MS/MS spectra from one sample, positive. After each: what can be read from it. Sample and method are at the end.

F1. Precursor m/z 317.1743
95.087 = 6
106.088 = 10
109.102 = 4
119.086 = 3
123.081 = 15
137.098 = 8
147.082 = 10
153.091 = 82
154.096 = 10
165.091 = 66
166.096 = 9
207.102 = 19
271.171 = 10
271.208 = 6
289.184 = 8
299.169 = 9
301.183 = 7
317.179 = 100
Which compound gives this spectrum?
Losses from the precursor: CH2O2 to 271.171. Fragments with one fitting formula: 123.081 C8H11O+. Formula: undetermined. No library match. Eluted at 5.2 min.

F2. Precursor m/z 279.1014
81.070 = 22 <C6H9+>
91.056 = 12
95.086 = 22
105.070 = 14 <C8H9+>
109.101 = 17
117.070 = 10 <C9H9+>
149.023 = 77 <C8H5O3+>
167.085 = 41 <C13H11+>
179.085 = 11 <C14H11+>
195.080 = 52 <C14H11O+ loss of C4H4O2>
196.087 = 9
223.075 = 100 <C15H11O2+ loss of C3H4O>
224.079 = 21
224.128 = 23
233.060 = 21 <C16H9O2+ loss of C2H6O>
251.070 = 62 <C16H11O3+ loss of C2H4>
252.074 = 12
279.098 = 12
Which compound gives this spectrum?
C18H15O3+; most likely C18H14O3 as [M+H]+. No structure assigned. Confidence 0.80. Eluted at 5.3 min.
Ranked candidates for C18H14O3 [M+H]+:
  2-ethoxy-3-phenylnaphthalene-1,4-dione, CCOC1=C(c2ccccc2)C(=O)c2ccccc2C1=O: 0.35
  2-ethoxy-6-phenylnaphthalene-1,4-dione, CCOC1=CC(=O)c2cc(-c3ccccc3)ccc2C1=O: 0.05
  none of these: 0.60

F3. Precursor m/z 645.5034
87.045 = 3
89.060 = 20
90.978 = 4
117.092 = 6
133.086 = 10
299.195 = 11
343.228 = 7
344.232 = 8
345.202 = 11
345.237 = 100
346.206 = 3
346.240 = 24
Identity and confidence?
Fragments with one fitting formula: 133.086 C6H13O3+, 89.060 C4H9O2+. Possible markers: 89.060 (polyethylene glycol unit). Formula: undetermined. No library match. Eluted at 5.5 min.

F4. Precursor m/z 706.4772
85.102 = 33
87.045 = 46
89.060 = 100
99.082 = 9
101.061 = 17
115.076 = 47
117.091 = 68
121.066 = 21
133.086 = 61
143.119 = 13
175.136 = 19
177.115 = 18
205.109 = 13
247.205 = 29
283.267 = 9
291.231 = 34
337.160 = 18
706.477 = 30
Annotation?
Fragments with one fitting formula: 133.086 C6H13O3+, 117.091 C6H13O2+, 115.076 C6H11O2+, 89.060 C4H9O2+, 87.045 C4H7O2+, 85.102 C6H13+. Possible markers: 133.086 (polyethylene glycol unit), 89.060 (polyethylene glycol unit). Formula: undetermined. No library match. Eluted at 5.6 min.

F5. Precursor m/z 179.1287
95.061 = 26 <C5H7N2+ loss of C4H8N2>
96.056 = 9 <C4H6N3+ loss of C5H9N>
97.076 = 19 <C5H9N2+ loss of C4H6N2>
110.072 = 24 <C5H8N3+ loss of C4H7N>
111.092 = 10 <C6H11N2+ loss of C3H4N2>
111.969 = 10
112.087 = 22 <C5H10N3+ loss of C4H5N>
116.972 = 8
120.056 = 8 <C6H6N3+ loss of C3H9N>
122.072 = 10 <C6H8N3+ loss of C3H7N>
136.087 = 28 <C7H10N3+ loss of C2H5N>
137.082 = 100 <C6H9N4+ loss of C3H6>
138.086 = 8
138.102 = 27 <C7H12N3+ loss of C2H3N>
139.098 = 18 <C6H11N4+ loss of C3H4>
162.102 = 10 <C9H12N3+ loss of NH3>
163.097 = 7
179.129 = 28 <C9H15N4+ precursor>
Which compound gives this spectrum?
Tentative composition C9H15N4+. This ion alone may not settle the call. Confidence 0.63. Eluted at 5.8 min.

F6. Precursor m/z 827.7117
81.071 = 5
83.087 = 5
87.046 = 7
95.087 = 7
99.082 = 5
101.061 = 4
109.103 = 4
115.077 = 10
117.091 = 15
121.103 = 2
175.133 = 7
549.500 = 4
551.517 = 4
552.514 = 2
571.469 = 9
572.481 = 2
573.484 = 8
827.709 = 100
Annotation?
Tentative composition C51H96NaO6+. This ion alone may not settle the call. Eluted at 6.0 min.

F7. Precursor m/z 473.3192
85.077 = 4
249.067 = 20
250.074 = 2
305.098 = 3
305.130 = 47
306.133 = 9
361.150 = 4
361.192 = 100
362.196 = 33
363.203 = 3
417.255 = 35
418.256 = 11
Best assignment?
C29H46O3P+; most likely C29H45O3P as [M+H]+. No structure assigned. Eluted at 6.1 min.

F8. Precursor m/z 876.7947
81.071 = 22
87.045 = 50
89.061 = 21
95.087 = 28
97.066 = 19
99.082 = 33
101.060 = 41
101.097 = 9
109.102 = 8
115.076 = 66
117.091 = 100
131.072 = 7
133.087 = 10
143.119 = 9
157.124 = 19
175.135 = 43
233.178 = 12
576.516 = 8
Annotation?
Tentative composition C55H104NO6+. What was isolated is the M+2 isotope of that ion. Confidence 0.51. Eluted at 6.1 min.

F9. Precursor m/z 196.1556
83.061 = 20 <C4H7N2+>
85.077 = 31 <C4H9N2+>
97.076 = 28 <C5H9N2+ loss of C4H9N3>
109.076 = 18 <C6H9N2+ loss of C3H9N3>
110.072 = 100 <C5H8N3+ loss of C4H10N2>
111.092 = 38 <C6H11N2+ loss of C3H7N3>
112.087 = 65 <C5H10N3+ loss of C4H8N2>
113.083 = 26 <C4H9N4+ loss of C5H9N>
113.964 = 22
114.103 = 18 <C5H12N3+ loss of C4H6N2>
131.974 = 22
137.082 = 46 <C6H9N4+ loss of C3H9N>
138.102 = 48 <C7H12N3+ loss of C2H6N2>
151.098 = 92 <C7H11N4+ loss of C2H7N>
155.093 = 36
179.093 = 60
179.129 = 28 <C9H15N4+ loss of NH3>
196.156 = 32 <C9H18N5+ precursor>
Best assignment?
Tentative composition C9H18N5+. Confidence 0.88. Eluted at 6.2 min.

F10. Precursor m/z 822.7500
81.070 = 37 <C6H9+>
83.086 = 29 <C6H11+>
85.102 = 24 <C6H13+>
95.086 = 42 <C7H11+>
97.102 = 18 <C7H13+>
109.102 = 24 <C8H13+>
115.076 = 15 <C6H11O2+>
117.091 = 28 <C6H13O2+>
121.101 = 21 <C9H13+>
123.117 = 19 <C9H15+>
135.117 = 15 <C10H15+>
175.133 = 14 <C9H19O3+>
239.237 = 13 <C16H31O+>
313.273 = 33
549.488 = 99 <C35H65O4+>
550.491 = 36
551.503 = 100
552.507 = 42
Which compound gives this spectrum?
The ion is C51H100NO6+. Likely class: Glycerolipids. Confidence 1.00. Eluted at 6.3 min.

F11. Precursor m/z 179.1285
95.061 = 25 <C5H7N2+ loss of C4H8N2>
96.056 = 7 <C4H6N3+ loss of C5H9N>
97.076 = 13 <C5H9N2+ loss of C4H6N2>
110.072 = 18 <C5H8N3+ loss of C4H7N>
111.092 = 8 <C6H11N2+ loss of C3H4N2>
111.969 = 8
112.087 = 15 <C5H10N3+ loss of C4H5N>
116.972 = 13
120.056 = 7 <C6H6N3+ loss of C3H9N>
122.072 = 9 <C6H8N3+ loss of C3H7N>
136.087 = 21 <C7H10N3+ loss of C2H5N>
137.082 = 100 <C6H9N4+ loss of C3H6>
138.102 = 21 <C7H12N3+ loss of C2H3N>
139.098 = 13 <C6H11N4+ loss of C3H4>
139.988 = 7
161.082 = 7
162.102 = 10 <C9H12N3+ loss of NH3>
179.129 = 25 <C9H15N4+ precursor>
Which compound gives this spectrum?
C9H15N4+; most likely C9H14N4 as [M+H]+. No structure assigned. Confidence 0.70. Eluted at 6.4 min.

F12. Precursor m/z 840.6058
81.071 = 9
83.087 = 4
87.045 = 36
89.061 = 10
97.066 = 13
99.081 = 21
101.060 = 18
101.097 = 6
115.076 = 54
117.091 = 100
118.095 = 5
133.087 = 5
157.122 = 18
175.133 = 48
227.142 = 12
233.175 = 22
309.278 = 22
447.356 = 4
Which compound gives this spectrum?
Fragments with one fitting formula: 157.122 C9H17O2+, 117.091 C6H13O2+, 115.076 C6H11O2+, 101.060 C5H9O2+, 99.081 C6H11O+, 87.045 C4H7O2+. Formula: undetermined. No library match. Eluted at 6.7 min.

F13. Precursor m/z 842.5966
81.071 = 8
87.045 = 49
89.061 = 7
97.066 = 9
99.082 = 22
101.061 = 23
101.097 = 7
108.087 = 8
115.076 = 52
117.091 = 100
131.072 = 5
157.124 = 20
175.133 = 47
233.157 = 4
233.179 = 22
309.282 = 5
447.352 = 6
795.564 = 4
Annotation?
Fragments with one fitting formula: 117.091 C6H13O2+, 115.076 C6H11O2+. Formula: undetermined. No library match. Eluted at 7.0 min.

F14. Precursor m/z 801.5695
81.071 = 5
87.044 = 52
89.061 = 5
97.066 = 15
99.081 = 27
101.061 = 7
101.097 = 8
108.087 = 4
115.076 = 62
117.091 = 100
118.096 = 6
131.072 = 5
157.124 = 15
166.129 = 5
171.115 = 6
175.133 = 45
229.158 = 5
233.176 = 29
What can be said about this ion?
Fragments with one fitting formula: 117.091 C6H13O2+, 115.076 C6H11O2+, 99.081 C6H11O+, 87.044 C4H7O2+. Formula: undetermined. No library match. Eluted at 7.0 min.

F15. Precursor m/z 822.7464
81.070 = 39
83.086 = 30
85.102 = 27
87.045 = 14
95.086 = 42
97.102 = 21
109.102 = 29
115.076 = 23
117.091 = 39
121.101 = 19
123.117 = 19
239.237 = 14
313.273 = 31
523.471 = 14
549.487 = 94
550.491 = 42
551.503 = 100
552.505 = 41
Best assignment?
Tentative composition C51H98NO6+. What was isolated is the M+2 isotope of that ion. Confidence 0.77. Eluted at 7.1 min.

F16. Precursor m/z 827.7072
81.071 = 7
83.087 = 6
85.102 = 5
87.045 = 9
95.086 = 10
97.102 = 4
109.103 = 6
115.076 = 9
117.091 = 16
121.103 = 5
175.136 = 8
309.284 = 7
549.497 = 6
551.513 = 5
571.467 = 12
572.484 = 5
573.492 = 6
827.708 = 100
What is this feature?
Tentative composition C51H96NaO6+. This ion alone may not settle the call. Eluted at 7.2 min.

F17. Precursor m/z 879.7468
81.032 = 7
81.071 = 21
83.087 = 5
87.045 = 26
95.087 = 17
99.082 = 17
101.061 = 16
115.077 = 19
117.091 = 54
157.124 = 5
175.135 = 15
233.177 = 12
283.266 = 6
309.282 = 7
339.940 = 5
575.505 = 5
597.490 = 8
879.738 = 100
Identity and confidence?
Fragments with one fitting formula: 117.091 C6H13O2+, 87.045 C4H7O2+. Formula: undetermined. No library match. Eluted at 7.7 min.

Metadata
Listed for the study as a whole: Homo sapiens, environmental samples
MS platform: Orbitrap (Q-Exactive)
Preparation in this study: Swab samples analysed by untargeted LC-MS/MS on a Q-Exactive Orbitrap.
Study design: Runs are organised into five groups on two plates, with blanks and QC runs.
This injection: material: swab
